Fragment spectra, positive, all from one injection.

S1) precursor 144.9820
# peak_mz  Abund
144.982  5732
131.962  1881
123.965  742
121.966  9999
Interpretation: Likely inorganic or metal-containing ion. Observed at 4.0 min.

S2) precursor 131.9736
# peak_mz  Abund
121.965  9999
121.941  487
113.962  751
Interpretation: Probably not a sample metabolite as such: iron adduct ion, FeC2H6NO2+. Observed at 4.0 min.

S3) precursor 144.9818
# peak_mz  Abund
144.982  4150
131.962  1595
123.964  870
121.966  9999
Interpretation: Likely inorganic or metal-containing ion. Observed at 4.0 min.

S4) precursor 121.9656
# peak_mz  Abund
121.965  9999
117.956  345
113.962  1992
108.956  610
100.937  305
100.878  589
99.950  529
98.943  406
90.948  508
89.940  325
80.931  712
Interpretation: Likely inorganic or metal-containing ion. A better scan would help confirm this. Observed at 3.9 min.

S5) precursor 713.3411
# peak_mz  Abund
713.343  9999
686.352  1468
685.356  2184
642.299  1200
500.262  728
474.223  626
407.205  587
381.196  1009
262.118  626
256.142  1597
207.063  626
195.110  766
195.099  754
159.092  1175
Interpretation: Ion formula probably C37H45N8O7+. A better scan would help confirm this. Observed at 3.9 min.

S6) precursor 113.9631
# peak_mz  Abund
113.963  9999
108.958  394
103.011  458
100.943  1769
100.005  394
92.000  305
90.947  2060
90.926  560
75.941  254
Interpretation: Likely inorganic or metal-containing ion. Observed at 3.9 min.

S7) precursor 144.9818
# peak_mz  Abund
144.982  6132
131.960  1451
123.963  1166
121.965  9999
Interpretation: Likely inorganic or metal-containing ion. Observed at 4.0 min.

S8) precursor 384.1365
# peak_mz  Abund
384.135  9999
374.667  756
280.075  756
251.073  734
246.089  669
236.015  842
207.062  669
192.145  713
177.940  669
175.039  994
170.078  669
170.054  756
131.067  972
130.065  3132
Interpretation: No confident formula. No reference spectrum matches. Observed at 3.9 min.

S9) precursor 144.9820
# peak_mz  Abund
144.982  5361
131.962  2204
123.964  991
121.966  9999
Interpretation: Likely inorganic or metal-containing ion. Observed at 4.0 min.

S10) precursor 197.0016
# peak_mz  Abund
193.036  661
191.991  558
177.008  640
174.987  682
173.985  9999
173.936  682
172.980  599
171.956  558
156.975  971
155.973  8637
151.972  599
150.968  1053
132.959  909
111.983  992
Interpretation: Likely inorganic or metal-containing ion. Observed at 4.0 min.

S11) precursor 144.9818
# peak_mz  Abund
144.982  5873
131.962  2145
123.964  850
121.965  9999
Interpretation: Likely inorganic or metal-containing ion. Observed at 4.0 min.

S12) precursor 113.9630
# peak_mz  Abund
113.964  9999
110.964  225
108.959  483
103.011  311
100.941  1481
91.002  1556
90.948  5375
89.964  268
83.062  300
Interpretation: Likely inorganic or metal-containing ion. A better scan would help confirm this. Observed at 3.9 min.

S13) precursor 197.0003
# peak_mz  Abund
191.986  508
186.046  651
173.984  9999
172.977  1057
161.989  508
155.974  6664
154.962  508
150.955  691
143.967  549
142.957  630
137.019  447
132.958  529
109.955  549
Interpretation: Likely inorganic or metal-containing ion. Observed at 4.0 min.

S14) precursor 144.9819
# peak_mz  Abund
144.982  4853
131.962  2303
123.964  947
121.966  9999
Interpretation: Likely inorganic or metal-containing ion. Observed at 4.0 min.

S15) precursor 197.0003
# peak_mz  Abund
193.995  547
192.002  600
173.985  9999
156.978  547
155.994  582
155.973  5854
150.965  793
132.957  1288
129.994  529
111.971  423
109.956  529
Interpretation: Likely inorganic or metal-containing ion. Observed at 4.0 min.

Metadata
Species: Citrus sinensis
Instrument: maXis 4G
Material: leaf
Extract: ethanol
Strain: Valencia orange
Study: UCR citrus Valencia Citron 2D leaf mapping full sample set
